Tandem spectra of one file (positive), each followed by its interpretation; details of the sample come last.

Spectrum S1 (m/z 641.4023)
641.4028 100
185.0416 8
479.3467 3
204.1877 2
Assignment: Tentative composition C36H58NaO8+. Estimated probability 0.72. RT = 384 s.
Peak assignments: m/z 185.0416 C6H10NaO5+ | m/z 204.1877 C15H24+• | m/z 641.4028 precursor
Chance of each structure for C36H58O8 [M+Na]+: CC1(C)CCC2(C(=O)OC3OC(CO)C(O)C(O)C3O)CCC3(C)C(=CCC4C5(C)CCC(O)C(C)(C)C5CCC43C)C2C1 (0.06) | Clavaric acid, CC(CCC(O)C(C)(C)O)C1CCC2(C)C3=C(CCC12C)C1(C)CC(OC(=O)CC(C)(O)CC(=O)O)C(=O)C(C)(C)C1CC3 (0.05) | CC1CCC2(C(=O)OC3OC(CO)C(O)C(O)C3O)CCC3(C)C(=CCC4C5(C)CCCC(C)(C)C5CCC43C)C2C1(C)O (0.03) | other (0.86)

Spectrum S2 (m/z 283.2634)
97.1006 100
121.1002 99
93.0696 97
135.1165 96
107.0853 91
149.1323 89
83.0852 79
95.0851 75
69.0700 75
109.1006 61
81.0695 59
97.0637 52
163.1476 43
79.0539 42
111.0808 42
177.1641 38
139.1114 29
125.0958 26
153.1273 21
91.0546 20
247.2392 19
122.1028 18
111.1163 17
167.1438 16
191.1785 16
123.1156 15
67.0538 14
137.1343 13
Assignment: C18H35O2+; most likely C18H34O2 as [M+H]+. No structure assigned. Class: Fatty Acyls. Estimated probability 0.86. RT = 436 s.
Peak assignments: m/z 67.0538 C5H7+ | m/z 69.0700 C5H9+ | m/z 79.0539 C6H7+ | m/z 81.0695 C6H9+ | m/z 83.0852 C6H11+ | m/z 91.0546 C7H7+ (loss of C11H28O2) | m/z 93.0696 C7H9+ (loss of C11H26O2) | m/z 95.0851 C7H11+ (loss of C11H24O2) | m/z 97.1006 C7H13+ (loss of C11H22O2) | m/z 107.0853 C8H11+ (loss of C10H24O2) | m/z 109.1006 C8H13+ (loss of C10H22O2) | m/z 111.0808 C7H11O+ (loss of C11H24O) | m/z 111.1163 C8H15+ (loss of C10H20O2) | m/z 121.1002 C9H13+ (loss of C9H22O2) | m/z 125.0958 C8H13O+ (loss of C10H22O) | m/z 135.1165 C10H15+ (loss of C8H20O2) | m/z 139.1114 C9H15O+ (loss of C9H20O) | m/z 149.1323 C11H17+ (loss of C7H18O2) | m/z 153.1273 C10H17O+ (loss of C8H18O) | m/z 167.1438 C11H19O+ (loss of C7H16O)

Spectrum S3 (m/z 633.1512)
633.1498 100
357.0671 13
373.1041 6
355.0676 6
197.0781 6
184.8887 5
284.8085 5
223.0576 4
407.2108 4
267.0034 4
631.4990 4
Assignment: Likely siloxane background ion. This scan alone may not settle the call. Estimated probability 0.93. RT = 546 s

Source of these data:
Source: Acinonyx jubatus
Instrument: maXis
Preparation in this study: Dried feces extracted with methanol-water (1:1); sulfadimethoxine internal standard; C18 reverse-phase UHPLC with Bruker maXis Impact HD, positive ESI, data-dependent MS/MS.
Method: C18 positive ESI maXis
Material: feces
Time: DAY 60
Health: healthy
Data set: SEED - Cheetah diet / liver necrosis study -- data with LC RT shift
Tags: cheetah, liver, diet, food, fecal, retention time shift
